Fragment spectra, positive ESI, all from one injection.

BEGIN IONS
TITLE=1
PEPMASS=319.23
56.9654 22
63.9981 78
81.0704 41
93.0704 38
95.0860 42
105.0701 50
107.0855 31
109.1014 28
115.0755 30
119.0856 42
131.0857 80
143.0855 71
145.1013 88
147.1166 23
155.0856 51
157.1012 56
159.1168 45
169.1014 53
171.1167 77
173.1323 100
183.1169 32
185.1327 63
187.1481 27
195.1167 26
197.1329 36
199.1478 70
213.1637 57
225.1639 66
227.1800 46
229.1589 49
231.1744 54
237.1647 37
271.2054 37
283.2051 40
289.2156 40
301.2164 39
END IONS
Small ions: 119.0856 C9H11+, 115.0755 C6H11O2+, 109.1014 C8H13+, 107.0855 C8H11+, 105.0701 C8H9+, 95.0860 C7H11+, 93.0704 C7H9+, 81.0704 C6H9+. Formula: undetermined. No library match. Observed at 4.9 min.

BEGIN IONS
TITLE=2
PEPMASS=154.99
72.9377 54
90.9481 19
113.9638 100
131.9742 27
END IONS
Reads as inorganic or metal-containing ion. Observed at 4.8 min.

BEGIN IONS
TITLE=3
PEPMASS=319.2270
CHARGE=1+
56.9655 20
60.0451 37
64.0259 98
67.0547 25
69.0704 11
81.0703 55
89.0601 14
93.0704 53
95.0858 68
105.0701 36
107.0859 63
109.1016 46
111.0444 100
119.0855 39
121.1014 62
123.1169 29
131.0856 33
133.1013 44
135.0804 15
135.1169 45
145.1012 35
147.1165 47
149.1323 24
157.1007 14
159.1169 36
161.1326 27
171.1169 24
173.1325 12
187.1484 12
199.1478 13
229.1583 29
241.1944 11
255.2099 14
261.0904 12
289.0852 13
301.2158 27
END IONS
Small ions: 171.1169 C13H15+, 157.1007 C12H13+, 135.0804 C9H11O+, 131.0856 C10H11+, 119.0855 C9H11+, 111.0444 C6H7O2+, 109.1016 C8H13+, 107.0859 C8H11+, 105.0701 C8H9+, 95.0858 C7H11+, 93.0704 C7H9+, 89.0601 C4H9O2+, 81.0703 C6H9+, 69.0704 C5H9+, 67.0547 C5H7+, 60.0451 C2H6NO+. Formula: undetermined. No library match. Observed at 4.8 min.

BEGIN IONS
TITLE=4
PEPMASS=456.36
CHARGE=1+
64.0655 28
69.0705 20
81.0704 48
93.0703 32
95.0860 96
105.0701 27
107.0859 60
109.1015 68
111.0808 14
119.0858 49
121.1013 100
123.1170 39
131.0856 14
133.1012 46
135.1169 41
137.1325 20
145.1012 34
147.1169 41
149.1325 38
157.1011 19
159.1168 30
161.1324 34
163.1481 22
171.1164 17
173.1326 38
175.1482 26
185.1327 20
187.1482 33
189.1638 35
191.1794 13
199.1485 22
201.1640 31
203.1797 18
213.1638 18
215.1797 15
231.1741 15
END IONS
Small ions: 171.1164 C13H15+, 163.1481 C12H19+, 157.1011 C12H13+, 137.1325 C10H17+, 131.0856 C10H11+, 119.0858 C9H11+, 111.0808 C7H11O+, 109.1015 C8H13+, 107.0859 C8H11+, 105.0701 C8H9+, 95.0860 C7H11+, 93.0703 C7H9+, 81.0704 C6H9+, 69.0705 C5H9+. Formula: undetermined. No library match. Observed at 4.8 min.

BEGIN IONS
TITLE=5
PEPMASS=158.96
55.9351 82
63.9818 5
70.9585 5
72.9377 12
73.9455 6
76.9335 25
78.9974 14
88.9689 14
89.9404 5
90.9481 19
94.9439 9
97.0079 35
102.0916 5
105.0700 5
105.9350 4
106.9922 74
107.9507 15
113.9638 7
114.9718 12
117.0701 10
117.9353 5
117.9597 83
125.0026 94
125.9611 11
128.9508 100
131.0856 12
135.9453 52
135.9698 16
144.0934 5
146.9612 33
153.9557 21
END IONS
Probably not a sample metabolite as such: calcium adduct ion, CaC4H2NO2Na+. Observed at 4.9 min.

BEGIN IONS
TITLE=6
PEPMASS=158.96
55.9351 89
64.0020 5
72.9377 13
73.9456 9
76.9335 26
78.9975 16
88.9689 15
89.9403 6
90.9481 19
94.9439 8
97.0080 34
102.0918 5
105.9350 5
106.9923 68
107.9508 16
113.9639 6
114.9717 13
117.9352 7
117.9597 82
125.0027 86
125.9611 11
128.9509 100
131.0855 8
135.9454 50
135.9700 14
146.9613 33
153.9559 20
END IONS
Probably not a sample metabolite as such: calcium adduct ion, CaC4H2NO2Na+. Observed at 4.8 min.

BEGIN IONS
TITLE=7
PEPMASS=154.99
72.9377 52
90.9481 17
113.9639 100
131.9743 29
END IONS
Reads as inorganic or metal-containing ion. Observed at 4.9 min.

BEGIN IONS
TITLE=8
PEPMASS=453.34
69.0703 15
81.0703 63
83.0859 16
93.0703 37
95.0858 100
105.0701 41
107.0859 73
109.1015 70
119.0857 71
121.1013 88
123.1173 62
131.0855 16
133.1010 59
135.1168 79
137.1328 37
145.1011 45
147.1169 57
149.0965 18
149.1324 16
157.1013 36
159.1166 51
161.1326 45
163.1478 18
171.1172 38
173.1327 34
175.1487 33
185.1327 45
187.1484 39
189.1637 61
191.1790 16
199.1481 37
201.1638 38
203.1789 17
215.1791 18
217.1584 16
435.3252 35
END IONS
Small ions: 171.1172 C13H15+, 163.1478 C12H19+, 157.1013 C12H13+, 149.0965 C10H13O+, 137.1328 C10H17+, 131.0855 C10H11+, 119.0857 C9H11+, 109.1015 C8H13+, 107.0859 C8H11+, 105.0701 C8H9+, 95.0858 C7H11+, 93.0703 C7H9+, 83.0859 C6H11+, 81.0703 C6H9+, 69.0703 C5H9+. Formula: undetermined. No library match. Observed at 4.8 min.

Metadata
Sample origin: Euphorbiaceae
Instrument: Q-Exactive Plus
Preparation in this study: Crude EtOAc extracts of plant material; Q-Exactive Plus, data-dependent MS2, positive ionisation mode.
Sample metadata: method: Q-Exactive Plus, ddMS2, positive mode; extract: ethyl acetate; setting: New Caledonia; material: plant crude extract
Title: New Caledonian Euphorbiaceae part1
